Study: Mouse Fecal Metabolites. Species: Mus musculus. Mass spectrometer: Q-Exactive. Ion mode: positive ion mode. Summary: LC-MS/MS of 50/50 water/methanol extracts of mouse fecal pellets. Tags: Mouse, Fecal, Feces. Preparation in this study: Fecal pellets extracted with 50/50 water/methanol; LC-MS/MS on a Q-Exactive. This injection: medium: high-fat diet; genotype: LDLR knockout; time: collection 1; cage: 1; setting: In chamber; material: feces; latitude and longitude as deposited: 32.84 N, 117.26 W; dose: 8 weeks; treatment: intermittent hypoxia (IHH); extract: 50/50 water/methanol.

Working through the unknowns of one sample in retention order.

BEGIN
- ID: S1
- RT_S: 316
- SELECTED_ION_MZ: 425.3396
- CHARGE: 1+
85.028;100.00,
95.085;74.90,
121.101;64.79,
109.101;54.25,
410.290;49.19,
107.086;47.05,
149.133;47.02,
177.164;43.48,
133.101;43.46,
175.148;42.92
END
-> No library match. Formula candidates: C24H45N2O4+ 0.17. By mass alone: 149.133 C11H17+, 133.101 C10H13+, 121.101 C9H13+, 109.101 C8H13+, 107.086 C8H11+, 95.085 C7H11+, 85.028 C4H5O2+.

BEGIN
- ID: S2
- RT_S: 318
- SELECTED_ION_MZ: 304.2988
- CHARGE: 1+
304.299;100.00 (C21H38N+ (precursor)),
80.050;27.39 (C5H6N+),
57.070;3.99 (C4H9+),
71.086;2.90 (C5H11+),
123.044;2.02,
85.101;1.63 (C6H13+),
81.053;1.53,
91.054;1.16 (C7H7+),
81.070;0.95,
95.085;0.91
END
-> Tentatively Benzododecinium, CCCCCCCCCCCC[N+](C)(C)Cc1ccccc1 or a related isomer (C21H38N, [M]+). (p = 0.64).
Ranked candidates for C21H38N [M]+: Benzododecinium, CCCCCCCCCCCC[N+](C)(C)Cc1ccccc1 (64%); Cetylpyridinium, CCCCCCCCCCCCCCCC[n+]1ccccc1 (6%); not listed (30%)

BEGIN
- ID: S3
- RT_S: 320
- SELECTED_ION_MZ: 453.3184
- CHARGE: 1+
453.319;100.00 (C24H46NaO6+ (precursor)),
115.037;43.24 (C3H8NaO3+),
149.096;12.21 (C10H13O+),
95.086;4.73 (C7H11+),
409.310;4.48,
155.010;4.38,
437.305;3.88,
83.049;3.49 (C5H7O+),
109.101;3.32 (C8H13+),
361.272;3.30
END
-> Ion formula probably C24H46NaO6+. A better scan would help confirm this. (p = 0.72)

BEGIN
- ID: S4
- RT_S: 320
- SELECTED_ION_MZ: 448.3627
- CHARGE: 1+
95.086;100.00 (C7H11+),
81.070;66.31 (C6H9+),
135.117;55.42 (C10H15+),
109.101;51.86 (C8H13+),
121.101;46.46 (C9H13+),
247.242;45.26,
339.289;38.04 (C21H39O3+ (loss of C3H11NO3)),
83.086;32.69 (C6H11+),
67.055;31.74 (C5H7+),
97.101;28.91 (C7H13+)
END
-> Tentatively Diglyceryl monooleate, CCCCCCCCC=CCCCCCCCC(=O)OCC(O)COCC(O)CO or a related isomer (C24H46O6, [M+NH4]+). Likely class: Glycerolipids. (p = 0.51).
Ranked candidates for C24H46O6 [M+NH4]+: Diglyceryl monooleate, CCCCCCCCC=CCCCCCCCC(=O)OCC(O)COCC(O)CO (28%); [2-(2,3-dihydroxypropoxy)-3-hydroxypropyl] octadec-9-enoate, CCCCCCCCC=CCCCCCCCC(=O)OCC(CO)OCC(O)CO (9%); CCCCCCCCC=CCCCCCCCC(=O)OC(CO)COCC(O)CO (6%); not listed (57%)

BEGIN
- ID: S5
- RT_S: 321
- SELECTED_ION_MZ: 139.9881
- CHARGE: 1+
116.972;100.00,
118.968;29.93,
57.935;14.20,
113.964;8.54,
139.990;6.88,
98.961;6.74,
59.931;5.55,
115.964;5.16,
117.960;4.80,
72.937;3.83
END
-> Reads as inorganic or metal-containing ion. (p = 0.80)

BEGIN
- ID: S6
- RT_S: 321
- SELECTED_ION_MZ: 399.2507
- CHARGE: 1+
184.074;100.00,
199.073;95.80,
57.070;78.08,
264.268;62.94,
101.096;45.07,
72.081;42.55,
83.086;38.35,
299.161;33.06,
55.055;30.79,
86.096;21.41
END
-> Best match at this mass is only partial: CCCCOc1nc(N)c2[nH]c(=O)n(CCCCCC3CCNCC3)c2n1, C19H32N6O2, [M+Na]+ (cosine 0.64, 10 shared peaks). No formula scored well. By mass alone: 86.096 C5H12N+, 83.086 C6H11+, 72.081 C4H10N+, 57.070 C4H9+, 55.055 C4H7+.

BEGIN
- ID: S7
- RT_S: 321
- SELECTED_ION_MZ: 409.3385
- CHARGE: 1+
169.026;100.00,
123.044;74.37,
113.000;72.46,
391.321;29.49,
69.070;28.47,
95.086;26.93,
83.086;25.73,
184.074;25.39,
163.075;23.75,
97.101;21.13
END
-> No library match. No formula scored well. By mass alone: 97.101 C7H13+, 95.086 C7H11+, 83.086 C6H11+, 69.070 C5H9+.

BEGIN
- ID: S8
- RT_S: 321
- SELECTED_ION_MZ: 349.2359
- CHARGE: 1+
349.235;100.00 (C19H34NaO4+ (precursor)),
72.081;5.20,
209.115;4.56 (C10H18NaO3+ (loss of C9H16O)),
123.044;4.43 (C7H7O2+),
81.070;3.23 (C6H9+),
69.070;3.12 (C5H9+),
95.086;2.76 (C7H11+),
121.103;2.59 (C9H13+),
57.071;2.49 (C4H9+),
109.102;1.78 (C8H13+)
END
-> Ion formula probably C19H34NaO4+. A better scan would help confirm this. (p = 0.73)

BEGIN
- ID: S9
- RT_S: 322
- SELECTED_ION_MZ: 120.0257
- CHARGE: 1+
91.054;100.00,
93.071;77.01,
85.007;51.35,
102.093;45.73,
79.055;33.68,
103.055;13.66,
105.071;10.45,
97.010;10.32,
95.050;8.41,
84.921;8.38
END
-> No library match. No formula scored well.

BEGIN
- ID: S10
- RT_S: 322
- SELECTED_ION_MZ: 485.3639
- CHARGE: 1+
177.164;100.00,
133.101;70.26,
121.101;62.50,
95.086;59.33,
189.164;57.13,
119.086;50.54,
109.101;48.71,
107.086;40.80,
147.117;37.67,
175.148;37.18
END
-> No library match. No formula scored well. By mass alone: 147.117 C11H15+, 133.101 C10H13+, 121.101 C9H13+, 119.086 C9H11+, 109.101 C8H13+, 107.086 C8H11+, 95.086 C7H11+.

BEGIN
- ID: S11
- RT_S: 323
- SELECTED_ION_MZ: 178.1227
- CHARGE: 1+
178.123;100.00 (C11H16NO+ (precursor)),
119.049;60.55 (C8H7O+ (loss of C3H9N)),
58.066;22.03 (C3H8N+ (loss of C8H8O)),
155.975;18.55,
91.054;16.04 (C7H7+ (loss of C4H9NO)),
95.086;13.18 (C7H11+ (loss of C4H5NO)),
121.101;13.07 (C9H13+ (loss of C2H3NO)),
116.972;12.16,
81.070;7.22 (C6H9+ (loss of C5H7NO)),
120.053;6.73
END
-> Likely formula C11H16NO ([M]+, ion C11H16NO+). (p = 0.83).
Ranked candidates for C11H16NO [M]+: (2-formylphenyl)methyl-trimethylazanium, C[N+](C)(C)Cc1ccccc1C=O (35%); trimethyl(phenacyl)azanium, C[N+](C)(C)CC(=O)c1ccccc1 (14%); (3-formylphenyl)methyl-trimethylazanium, C[N+](C)(C)Cc1cccc(C=O)c1 (12%); (4-formylphenyl)methyl-trimethylazanium, C[N+](C)(C)Cc1ccc(C=O)cc1 (10%); not listed (29%)

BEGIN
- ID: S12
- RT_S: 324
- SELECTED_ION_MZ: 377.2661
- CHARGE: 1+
123.044;100.00 (C7H7O2+),
377.266;63.18 (C21H38NaO4+ (precursor)),
361.274;47.49,
151.076;8.76 (C9H11O2+),
95.085;8.50 (C7H11+),
277.216;8.00,
81.070;7.05 (C6H9+),
149.060;6.00 (C9H9O2+),
163.075;5.05 (C10H11O2+),
309.242;4.86
END
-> Ion formula probably C21H38NaO4+. The call may need more than this one scan. (p = 0.56)

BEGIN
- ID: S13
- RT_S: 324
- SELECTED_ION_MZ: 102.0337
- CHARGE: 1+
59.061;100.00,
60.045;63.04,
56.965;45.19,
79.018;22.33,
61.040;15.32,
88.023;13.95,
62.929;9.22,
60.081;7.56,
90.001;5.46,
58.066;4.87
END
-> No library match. No formula scored well.

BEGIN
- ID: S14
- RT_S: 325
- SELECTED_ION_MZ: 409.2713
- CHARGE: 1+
169.026;100.00 (C4H10O5P+),
113.000;70.95 (CH6O4P+),
123.044;24.84 (C7H7O2+),
95.086;20.61 (C7H11+),
184.074;18.41,
97.101;18.16 (C7H13+),
83.086;16.43 (C6H11+),
69.070;16.38 (C5H9+),
391.321;15.91,
109.101;15.77 (C8H13+)
END
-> Likely formula C20H41O6P ([M+H]+, ion C20H42O6P+). A better scan would help confirm this. (p = 0.84).
Ranked candidates for C20H41O6P [M+H]+: CCCCCCCCCCCCCCCC1OCC(COP(=O)(O)OC)O1 (in silico) (15%); not listed (85%)

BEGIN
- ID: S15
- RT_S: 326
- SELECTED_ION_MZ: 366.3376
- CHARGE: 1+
88.112;100.00 (C5H14N+),
71.086;14.93 (C5H11+),
95.085;14.76 (C7H11+),
81.070;13.70 (C6H9+),
366.338;12.47 (C23H44NO2+ (precursor)),
109.101;9.86 (C8H13+),
69.070;8.51 (C5H9+),
348.333;7.56,
67.055;6.95 (C5H7+),
107.086;5.93 (C8H11+)
END
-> Likely formula C23H43NO2 ([M+H]+, ion C23H44NO2+). (p = 0.83).
Ranked candidates for C23H43NO2 [M+H]+: N-pentyl-11-[(2S,3R)-3-pentyloxiran-2-yl]undec-9-enamide, CCCCCNC(=O)CCCCCCCC=CCC1OC1CCCCC (23%); not listed (77%)

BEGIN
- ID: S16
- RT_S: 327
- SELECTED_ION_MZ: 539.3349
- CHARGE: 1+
145.086;100.00 (C7H13O3+),
155.010;15.53 (C3H8O5P+),
71.049;13.76 (C4H7O+),
281.078;11.85 (C10H18O7P+),
146.089;8.55,
57.034;4.32 (C3H5O+),
97.101;3.89,
367.322;3.62,
83.086;3.55,
98.984;3.37
END
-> Ion formula probably C26H52O9P+.

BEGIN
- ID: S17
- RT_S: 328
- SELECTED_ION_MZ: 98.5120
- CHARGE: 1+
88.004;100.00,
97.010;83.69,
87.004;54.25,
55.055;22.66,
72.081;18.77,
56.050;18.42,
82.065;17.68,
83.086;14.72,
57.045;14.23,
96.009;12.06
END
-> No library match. No formula scored well.

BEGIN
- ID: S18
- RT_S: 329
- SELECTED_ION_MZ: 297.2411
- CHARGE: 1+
95.086;100.00 (C7H11+),
81.070;96.63 (C6H9+),
69.070;69.38 (C5H9+),
109.101;63.82 (C8H13+ (loss of C10H20O3)),
83.086;63.62 (C6H11+),
97.101;59.13 (C7H13+),
121.101;52.59 (C9H13+ (loss of C9H20O3)),
71.086;48.78 (C5H11+),
67.055;48.71 (C5H7+),
135.117;43.92 (C10H15+ (loss of C8H18O3))
END
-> Likely the lipid FA 18:2;O (C18H32O3, [M+H]+). (p = 0.76)

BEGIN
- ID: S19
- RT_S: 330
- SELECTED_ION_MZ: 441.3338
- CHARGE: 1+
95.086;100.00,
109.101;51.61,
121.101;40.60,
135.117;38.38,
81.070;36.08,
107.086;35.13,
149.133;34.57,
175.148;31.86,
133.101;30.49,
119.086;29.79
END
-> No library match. Formula candidates: C24H45N2O5+ 0.08. By mass alone: 149.133 C11H17+, 135.117 C10H15+, 133.101 C10H13+, 121.101 C9H13+, 119.086 C9H11+, 109.101 C8H13+, 107.086 C8H11+, 95.086 C7H11+, 81.070 C6H9+.

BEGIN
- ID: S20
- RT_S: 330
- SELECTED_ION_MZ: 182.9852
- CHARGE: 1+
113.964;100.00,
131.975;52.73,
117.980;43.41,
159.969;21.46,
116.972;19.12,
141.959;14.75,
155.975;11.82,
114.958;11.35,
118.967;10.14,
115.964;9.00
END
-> Reads as inorganic or metal-containing ion. (p = 0.80)

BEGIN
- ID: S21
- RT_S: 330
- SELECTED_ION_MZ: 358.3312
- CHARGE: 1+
95.086;100.00 (C7H11+),
81.070;73.63 (C6H9+),
97.101;72.61 (C7H13+),
75.044;69.04 (C3H7O2+),
109.101;65.33 (C8H13+),
83.086;54.05 (C6H11+),
57.034;42.70 (C3H5O+),
69.070;37.21 (C5H9+),
123.117;34.38 (C9H15+),
111.117;32.74 (C8H15+)
END
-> Likely formula C21H40O3 ([M+NH4]+, ion C21H44NO3+). (p = 0.89)

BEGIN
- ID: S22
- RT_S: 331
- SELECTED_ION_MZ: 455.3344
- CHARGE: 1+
455.335;100.00 (C24H48NaO6+ (precursor)),
115.037;42.14 (C3H8NaO3+),
177.164;20.95 (C13H21+),
155.010;19.25,
121.101;10.67 (C9H13+),
95.086;10.61 (C7H11+),
149.133;9.36 (C11H17+),
98.984;8.17,
109.101;8.06 (C8H13+),
189.164;7.99 (C14H21+)
END
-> Likely formula C24H48O6 ([M+Na]+, ion C24H48NaO6+). (p = 0.73)

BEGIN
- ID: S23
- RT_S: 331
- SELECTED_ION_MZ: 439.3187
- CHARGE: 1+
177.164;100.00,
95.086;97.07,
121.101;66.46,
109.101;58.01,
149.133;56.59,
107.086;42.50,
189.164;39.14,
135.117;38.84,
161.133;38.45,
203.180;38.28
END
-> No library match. No formula scored well. By mass alone: 161.133 C12H17+, 149.133 C11H17+, 135.117 C10H15+, 121.101 C9H13+, 109.101 C8H13+, 107.086 C8H11+, 95.086 C7H11+.

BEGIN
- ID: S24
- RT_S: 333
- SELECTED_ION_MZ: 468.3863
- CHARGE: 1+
177.164;100.00 (C13H21+),
95.086;50.44 (C7H11+),
109.101;42.48 (C8H13+),
121.101;32.32 (C9H13+),
409.347;31.59,
189.164;29.61 (C14H21+),
89.060;26.66,
203.180;24.46 (C15H23+),
70.065;24.43,
81.070;24.13 (C6H9+)
END
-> Ion formula C24H54NO7+; adduct and structure open. Likely class: Organooxygen compounds. A better scan would help confirm this. (p = 0.90)

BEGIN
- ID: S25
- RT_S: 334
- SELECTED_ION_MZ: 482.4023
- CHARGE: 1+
95.086;100.00 (C7H11+),
89.060;78.47,
163.148;73.00 (C12H19+),
109.101;72.80 (C8H13+),
423.362;68.21,
203.180;64.21 (C15H23+),
133.088;52.15,
135.117;49.29 (C10H15+),
149.133;47.90 (C11H17+),
121.101;47.51 (C9H13+)
END
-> Ion formula C25H56NO7+; adduct and structure open. Likely class: Organooxygen compounds. A better scan would help confirm this. (p = 0.96)

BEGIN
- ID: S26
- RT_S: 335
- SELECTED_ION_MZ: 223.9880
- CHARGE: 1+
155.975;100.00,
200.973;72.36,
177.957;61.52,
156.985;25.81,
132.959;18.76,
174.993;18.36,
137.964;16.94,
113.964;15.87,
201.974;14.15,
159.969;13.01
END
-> Reads as inorganic or metal-containing ion. (p = 0.80)

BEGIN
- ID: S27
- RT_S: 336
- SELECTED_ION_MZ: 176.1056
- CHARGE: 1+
176.106;100.00 (C11H14NO+ (precursor)),
82.053;94.38,
135.079;81.30 (C9H11O+ (loss of C2H3N)),
95.060;50.29,
134.071;47.12,
119.049;31.91 (C8H7O+ (loss of C3H7N)),
94.053;20.69,
161.082;17.59,
108.068;17.46,
135.069;15.32
END
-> Ion formula probably C11H14NO+. A better scan would help confirm this. (p = 0.85)

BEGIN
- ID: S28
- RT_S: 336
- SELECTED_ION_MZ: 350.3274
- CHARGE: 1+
151.097;100.00 (C6H15O4+ (loss of C13H29N)),
89.060;81.84,
71.086;35.74 (C5H11+),
57.070;34.67 (C4H9+),
85.101;22.23 (C6H13+),
133.086;16.10,
152.100;7.55,
62.061;7.23,
107.070;6.72 (C4H11O3+),
95.086;6.43 (C7H11+)
END
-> Tentatively 2-[2-(2-tridecoxyethoxy)ethoxy]ethanol, CCCCCCCCCCCCCOCCOCCOCCO or a related isomer (C19H40O4, [M+NH4]+). Likely class: Organooxygen compounds. (p = 0.58).
Ranked candidates for C19H40O4 [M+NH4]+: 2-[2-(2-tridecoxyethoxy)ethoxy]ethanol, CCCCCCCCCCCCCOCCOCCOCCO (58%); 2-[2-[2-(11-methyldodecoxy)ethoxy]ethoxy]ethanol, CC(C)CCCCCCCCCCOCCOCCOCCO (7%); not listed (35%)

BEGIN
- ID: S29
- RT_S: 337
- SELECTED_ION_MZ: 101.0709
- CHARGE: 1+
59.061;100.00 (C2H7N2+ (loss of C2H2O)),
60.045;16.71 (C2H6NO+ (loss of C2H3N)),
101.071;7.20 (C4H9N2O+ (precursor)),
56.965;4.12,
60.081;4.12,
72.081;3.64,
56.050;3.57,
55.055;3.27,
58.066;2.93,
60.064;2.88
END
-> Likely formula C4H8N2O ([M+H]+, ion C4H9N2O+). (p = 0.78).
Ranked candidates for C4H8N2O [M+H]+: N-(1-aminoethenyl)acetamide, C=C(N)NC(C)=O (19%); N-(methyliminomethyl)acetamide, CN=CNC(C)=O (7%); not listed (74%)

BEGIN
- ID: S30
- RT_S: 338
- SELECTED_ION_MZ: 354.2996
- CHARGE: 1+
90.055;100.00 (C3H8NO2+),
277.216;61.72 (C18H29O2+ (loss of C3H11NO)),
115.088;46.58,
308.900;25.32,
81.071;24.68 (C6H9+),
72.081;22.29 (C4H10N+),
278.219;21.78,
95.086;21.26 (C7H11+),
309.242;18.33 (C19H33O3+ (loss of C2H7N)),
69.070;16.22 (C5H9+)
END
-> Likely formula C21H39NO3 ([M+H]+, ion C21H40NO3+). (p = 0.97)

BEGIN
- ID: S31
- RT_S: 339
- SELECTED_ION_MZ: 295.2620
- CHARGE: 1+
83.086;100.00 (C6H11+),
69.070;99.66 (C5H9+),
245.226;93.36 (C18H29+ (loss of CH6O2)),
81.070;90.58 (C6H9+),
97.101;90.38 (C7H13+ (loss of C12H22O2)),
95.086;86.57 (C7H11+),
263.236;68.85 (C18H31O+ (loss of CH4O)),
109.101;67.09 (C8H13+ (loss of C11H22O2)),
133.101;49.02 (C10H13+ (loss of C9H22O2)),
121.101;42.07 (C9H13+ (loss of C10H22O2))
END
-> A weak lead: FA 18:1;O methyl ester, C19H36O3, [M+H-H2O]+. (p = 0.66)

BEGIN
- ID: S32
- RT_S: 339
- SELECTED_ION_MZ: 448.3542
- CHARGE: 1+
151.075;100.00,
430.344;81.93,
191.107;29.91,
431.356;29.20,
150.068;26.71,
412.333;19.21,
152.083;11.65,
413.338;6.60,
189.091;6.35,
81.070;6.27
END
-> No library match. Formula candidates: C26H46N3O3+ 0.76; C24H51NO4P+ 0.23. The first would be C26H45N3O3 as [M+H]+. Under C26H46N3O3+: main product ions: 430.344 C26H44N3O2+, 412.333 C26H42N3O+, 191.107 C12H15O2+, 189.091 C12H13O2+, 151.075 C9H11O2+, 81.070 C6H9+. Mass differences fit H2O to 430.344, 2 H2O to 412.333.

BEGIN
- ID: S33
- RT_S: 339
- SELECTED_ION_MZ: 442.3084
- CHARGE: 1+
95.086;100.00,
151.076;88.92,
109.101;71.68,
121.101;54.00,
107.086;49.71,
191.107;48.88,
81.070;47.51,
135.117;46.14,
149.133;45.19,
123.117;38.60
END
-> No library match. Formula candidates: C24H45NO4P+ 0.10. By mass alone: 149.133 C11H17+, 135.117 C10H15+, 123.117 C9H15+, 121.101 C9H13+, 109.101 C8H13+, 107.086 C8H11+, 95.086 C7H11+, 81.070 C6H9+.

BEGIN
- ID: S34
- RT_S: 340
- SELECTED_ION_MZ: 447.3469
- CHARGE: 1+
151.075;100.00 (C9H11O2+),
430.344;98.93,
191.107;41.09 (C12H15O2+),
150.068;26.46,
412.333;21.98,
431.349;20.73,
299.234;11.40,
95.086;9.78 (C7H11+),
152.083;9.75,
109.103;8.77 (C8H13+)
END
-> Likely formula C28H46O4 ([M+H]+, ion C28H47O4+). Likely class: Prenol lipids. (p = 0.88).
Ranked candidates for C28H46O4 [M+H]+: 13'-Carboxy-gamma-tocopherol, Cc1c(O)cc2c(c1C)OC(C)(CCCC(C)CCCC(C)CCCC(C)C(=O)O)CC2 (23%); CC1=C(C)C(=O)C(CCC(C)CCCC(C)CCCC(C)CCCC(C)C(=O)O)=CC1=O (11%); COc1cc(C)c2c(c1)CCC(C)(CCCC(C)CCCC(C)CCCC(C)C(=O)O)O2 (4%); not listed (62%)
